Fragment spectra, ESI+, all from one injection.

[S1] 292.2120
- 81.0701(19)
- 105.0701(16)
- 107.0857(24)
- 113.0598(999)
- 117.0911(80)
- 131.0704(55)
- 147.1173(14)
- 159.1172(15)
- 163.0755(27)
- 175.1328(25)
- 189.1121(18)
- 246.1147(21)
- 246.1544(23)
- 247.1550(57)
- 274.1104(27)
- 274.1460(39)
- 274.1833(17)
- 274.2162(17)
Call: Likely formula C14H26O5 ([M+NH4]+, ion C14H30NO5+). Elutes at 6.1 min.
Fragment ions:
113.0598: C6H9O2+
117.0911: C6H13O2+
131.0704: C6H11O3+
247.1550: C12H23O5+ (C2H7N lost)

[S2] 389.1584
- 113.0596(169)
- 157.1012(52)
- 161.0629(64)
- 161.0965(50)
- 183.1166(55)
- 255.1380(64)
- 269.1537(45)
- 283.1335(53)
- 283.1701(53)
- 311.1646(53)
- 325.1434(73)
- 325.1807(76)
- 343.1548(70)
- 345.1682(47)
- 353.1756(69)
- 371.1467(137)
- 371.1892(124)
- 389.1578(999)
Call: Best ion formula, uncertain: C21H25O7+. A better scan would help confirm this. Elutes at 6.2 min.
Fragment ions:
113.0596: C6H9O2+
157.1012: C12H13+
161.0965: C11H13O+
183.1166: C14H15+
255.1380: C17H19O2+
269.1537: C18H21O2+
283.1335: C18H19O3+
283.1701: C19H23O2+
311.1646: C20H23O3+ (CH2O4 lost)
325.1434: C20H21O4+ (CH2O2 + H2O lost)
343.1548: C20H23O5+ (CH2O2 lost)
389.1578: C21H25O7+ precursor

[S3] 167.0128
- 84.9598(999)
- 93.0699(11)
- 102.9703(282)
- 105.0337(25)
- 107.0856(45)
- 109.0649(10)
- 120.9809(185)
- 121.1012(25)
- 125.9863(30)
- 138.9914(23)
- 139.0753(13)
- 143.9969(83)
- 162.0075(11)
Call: Reads as inorganic or metal-containing ion. Elutes at 6.2 min.

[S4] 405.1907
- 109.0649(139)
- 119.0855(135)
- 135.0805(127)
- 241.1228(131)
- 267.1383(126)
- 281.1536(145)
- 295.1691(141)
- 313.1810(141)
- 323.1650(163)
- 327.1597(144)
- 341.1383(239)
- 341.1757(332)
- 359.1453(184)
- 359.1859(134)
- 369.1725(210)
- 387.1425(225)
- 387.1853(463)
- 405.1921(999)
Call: Likely formula C22H28O7 ([M+H]+, ion C22H29O7+). A better scan would help confirm this. Elutes at 6.2 min.
Fragment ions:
109.0649: C7H9O+
119.0855: C9H11+
135.0805: C9H11O+
241.1228: C16H17O2+
267.1383: C18H19O2+
281.1536: C19H21O2+
295.1691: C20H23O2+
313.1810: C20H25O3+ (C2H4O4 lost)
323.1650: C21H23O3+ (CH6O4 lost)
327.1597: C20H23O4+ (C2H6O3 lost)
341.1383: C20H21O5+ (C2H8O2 lost)
341.1757: C21H25O4+ (CH2O2 + H2O lost)
359.1859: C21H27O5+ (CH2O2 lost)
405.1921: C22H29O7+ precursor

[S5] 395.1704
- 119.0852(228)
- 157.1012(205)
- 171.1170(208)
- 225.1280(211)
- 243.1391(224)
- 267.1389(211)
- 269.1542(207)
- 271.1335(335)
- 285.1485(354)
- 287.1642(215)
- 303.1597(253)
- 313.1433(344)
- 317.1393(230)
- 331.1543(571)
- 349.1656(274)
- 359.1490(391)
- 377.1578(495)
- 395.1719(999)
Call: Likely formula C20H26O8 ([M+H]+, ion C20H27O8+). Elutes at 6.2 min.
Fragment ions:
119.0852: C9H11+
157.1012: C12H13+
171.1170: C13H15+
225.1280: C16H17O+
243.1391: C16H19O2+
267.1389: C18H19O2+
269.1542: C18H21O2+
271.1335: C17H19O3+
285.1485: C18H21O3+
287.1642: C18H23O3+
303.1597: C18H23O4+ (C2H4O4 lost)
313.1433: C19H21O4+ (CH6O4 lost)
317.1393: C18H21O5+ (C2H6O3 lost)
331.1543: C19H23O5+ (CH2O2 + H2O lost)
349.1656: C19H25O6+ (CH2O2 lost)
359.1490: C20H23O6+ (2 H2O lost)
395.1719: C20H27O8+ precursor

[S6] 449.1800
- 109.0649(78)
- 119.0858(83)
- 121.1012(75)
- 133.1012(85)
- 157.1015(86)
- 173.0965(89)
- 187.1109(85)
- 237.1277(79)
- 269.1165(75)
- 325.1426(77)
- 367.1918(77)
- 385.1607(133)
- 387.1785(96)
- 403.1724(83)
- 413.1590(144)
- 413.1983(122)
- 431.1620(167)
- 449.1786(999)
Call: The ion is C23H29O9+. A better scan would help confirm this. Elutes at 6.2 min.
Fragment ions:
109.0649: C7H9O+
119.0858: C9H11+
121.1012: C9H13+
133.1012: C10H13+
157.1015: C12H13+
173.0965: C12H13O+
237.1277: C17H17O+
269.1165: C17H17O3+
413.1590: C23H25O7+ (2 H2O lost)
449.1786: C23H29O9+ precursor

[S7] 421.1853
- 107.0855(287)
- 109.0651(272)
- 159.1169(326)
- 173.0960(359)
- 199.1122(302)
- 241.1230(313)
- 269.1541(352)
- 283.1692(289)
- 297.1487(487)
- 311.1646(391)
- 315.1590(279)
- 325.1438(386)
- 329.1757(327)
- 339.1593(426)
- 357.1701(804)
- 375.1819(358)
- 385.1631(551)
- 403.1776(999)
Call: Losses from the precursor: 2 H2O to 385.1631, CH2O2 + H2O to 357.1701, C6H12O6 to 241.1230. Low-mass fragments fit 159.1169 C12H15+, 109.0651 C7H9O+, 107.0855 C8H11+. Elutes at 6.3 min.

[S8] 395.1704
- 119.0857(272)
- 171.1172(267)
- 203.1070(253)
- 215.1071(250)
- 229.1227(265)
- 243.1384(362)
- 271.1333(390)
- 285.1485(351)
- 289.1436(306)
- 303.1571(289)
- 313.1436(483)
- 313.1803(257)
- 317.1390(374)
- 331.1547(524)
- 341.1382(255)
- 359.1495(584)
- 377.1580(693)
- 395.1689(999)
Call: Likely formula C20H26O8 ([M+H]+, ion C20H27O8+). Elutes at 6.3 min.
Fragment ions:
119.0857: C9H11+
171.1172: C13H15+
203.1070: C13H15O2+
215.1071: C14H15O2+
229.1227: C15H17O2+
243.1384: C16H19O2+
271.1333: C17H19O3+
285.1485: C18H21O3+
289.1436: C17H21O4+
313.1436: C19H21O4+ (CH6O4 lost)
317.1390: C18H21O5+ (C2H6O3 lost)
331.1547: C19H23O5+ (CH2O2 + H2O lost)
341.1382: C20H21O5+ (3 H2O lost)
359.1495: C20H23O6+ (2 H2O lost)
395.1689: C20H27O8+ precursor

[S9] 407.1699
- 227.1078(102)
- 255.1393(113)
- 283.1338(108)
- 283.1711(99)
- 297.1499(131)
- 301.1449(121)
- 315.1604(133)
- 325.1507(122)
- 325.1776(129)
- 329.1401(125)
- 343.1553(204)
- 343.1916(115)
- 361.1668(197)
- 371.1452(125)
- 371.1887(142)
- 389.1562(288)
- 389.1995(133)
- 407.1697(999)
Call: Likely formula C21H26O8 ([M+H]+, ion C21H27O8+). A better scan would help confirm this. Elutes at 6.3 min.
Fragment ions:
227.1078: C15H15O2+
283.1338: C18H19O3+
315.1604: C19H23O4+ (C2H4O4 lost)
343.1553: C20H23O5+ (CH2O2 + H2O lost)
407.1697: C21H27O8+ precursor

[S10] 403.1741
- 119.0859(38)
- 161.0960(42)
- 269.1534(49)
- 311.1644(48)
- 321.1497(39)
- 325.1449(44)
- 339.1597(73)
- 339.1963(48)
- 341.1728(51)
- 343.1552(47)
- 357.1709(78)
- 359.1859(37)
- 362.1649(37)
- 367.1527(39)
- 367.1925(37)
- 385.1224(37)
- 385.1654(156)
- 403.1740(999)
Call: The ion is C22H27O7+. A better scan would help confirm this. Elutes at 6.3 min.
Fragment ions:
119.0859: C9H11+
161.0960: C11H13O+
269.1534: C18H21O2+
311.1644: C20H23O3+ (C2H4O4 lost)
321.1497: C21H21O3+ (CH6O4 lost)
339.1597: C21H23O4+ (CH2O2 + H2O lost)
343.1552: C20H23O5+ (C2H4O2 lost)
357.1709: C21H25O5+ (CH2O2 lost)
359.1859: C21H27O5+ (CO2 lost)
385.1654: C22H25O6+ (H2O lost)
403.1740: C22H27O7+ precursor

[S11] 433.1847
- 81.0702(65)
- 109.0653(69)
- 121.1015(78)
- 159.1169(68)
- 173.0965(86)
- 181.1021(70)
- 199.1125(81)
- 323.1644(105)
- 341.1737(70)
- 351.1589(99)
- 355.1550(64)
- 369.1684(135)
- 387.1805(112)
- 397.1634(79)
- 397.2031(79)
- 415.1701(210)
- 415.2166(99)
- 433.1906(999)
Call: Losses from the precursor: 2 H2O to 397.1634, CH2O2 + H2O to 369.1684. Low-mass fragments fit 159.1169 C12H15+, 121.1015 C9H13+, 109.0653 C7H9O+, 81.0702 C6H9+. Elutes at 6.4 min.

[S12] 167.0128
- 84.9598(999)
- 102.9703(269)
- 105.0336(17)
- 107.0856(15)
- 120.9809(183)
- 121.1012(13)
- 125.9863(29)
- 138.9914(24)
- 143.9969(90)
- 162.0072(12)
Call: Reads as inorganic or metal-containing ion. Elutes at 6.4 min.

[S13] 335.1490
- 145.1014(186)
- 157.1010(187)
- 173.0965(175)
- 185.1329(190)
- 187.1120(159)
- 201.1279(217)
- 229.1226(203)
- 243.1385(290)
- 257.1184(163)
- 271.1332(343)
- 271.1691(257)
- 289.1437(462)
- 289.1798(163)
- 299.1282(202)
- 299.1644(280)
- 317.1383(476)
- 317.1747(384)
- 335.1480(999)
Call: Likely formula C18H22O6 ([M+H]+, ion C18H23O6+). Elutes at 6.4 min.
Fragment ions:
145.1014: C11H13+
157.1010: C12H13+
173.0965: C12H13O+
185.1329: C14H17+
187.1120: C13H15O+
201.1279: C14H17O+
229.1226: C15H17O2+
243.1385: C16H19O2+ (C2H4O4 lost)
257.1184: C16H17O3+ (C2H6O3 lost)
271.1332: C17H19O3+ (CH2O2 + H2O lost)
289.1437: C17H21O4+ (CH2O2 lost)
299.1282: C18H19O4+ (2 H2O lost)
317.1383: C18H21O5+ (H2O lost)
335.1480: C18H23O6+ precursor

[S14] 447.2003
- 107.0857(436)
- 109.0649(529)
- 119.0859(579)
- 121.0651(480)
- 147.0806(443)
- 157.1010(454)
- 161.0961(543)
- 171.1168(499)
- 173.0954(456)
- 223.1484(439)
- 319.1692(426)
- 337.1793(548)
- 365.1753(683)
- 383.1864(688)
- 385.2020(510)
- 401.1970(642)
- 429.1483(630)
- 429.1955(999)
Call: Likely formula C24H30O8 ([M+H]+, ion C24H31O8+). A better scan would help confirm this. Elutes at 6.4 min.
Fragment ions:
107.0857: C8H11+
109.0649: C7H9O+
119.0859: C9H11+
121.0651: C8H9O+
147.0806: C10H11O+
157.1010: C12H13+
161.0961: C11H13O+
171.1168: C13H15+
173.0954: C12H13O+
223.1484: C17H19+
319.1692: C22H23O2+
337.1793: C22H25O3+
365.1753: C23H25O4+ (CH6O4 lost)
383.1864: C23H27O5+ (CH2O2 + H2O lost)
385.2020: C23H29O5+ (CH2O3 lost)
401.1970: C23H29O6+ (CH2O2 lost)

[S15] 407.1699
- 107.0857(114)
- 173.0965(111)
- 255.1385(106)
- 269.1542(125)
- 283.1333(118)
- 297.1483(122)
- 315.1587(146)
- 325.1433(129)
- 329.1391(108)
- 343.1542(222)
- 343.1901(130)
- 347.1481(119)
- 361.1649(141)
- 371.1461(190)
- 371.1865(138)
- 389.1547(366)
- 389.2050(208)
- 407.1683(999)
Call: Likely formula C21H26O8 ([M+H]+, ion C21H27O8+). Elutes at 6.4 min.
Fragment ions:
107.0857: C8H11+
173.0965: C12H13O+
255.1385: C17H19O2+
269.1542: C18H21O2+
283.1333: C18H19O3+
297.1483: C19H21O3+
315.1587: C19H23O4+ (C2H4O4 lost)
325.1433: C20H21O4+ (CH6O4 lost)
329.1391: C19H21O5+ (C2H6O3 lost)
343.1542: C20H23O5+ (CH2O2 + H2O lost)
361.1649: C20H25O6+ (CH2O2 lost)
407.1683: C21H27O8+ precursor

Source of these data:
Source given for the study: environmental samples
Mass spectrometer: Q Exactive
Preparation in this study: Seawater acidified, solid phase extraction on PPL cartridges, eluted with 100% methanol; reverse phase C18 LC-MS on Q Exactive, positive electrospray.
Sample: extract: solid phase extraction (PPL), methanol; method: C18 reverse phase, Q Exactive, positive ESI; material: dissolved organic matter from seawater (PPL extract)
Data set: Lab ETNP 2017 and 2018
Repository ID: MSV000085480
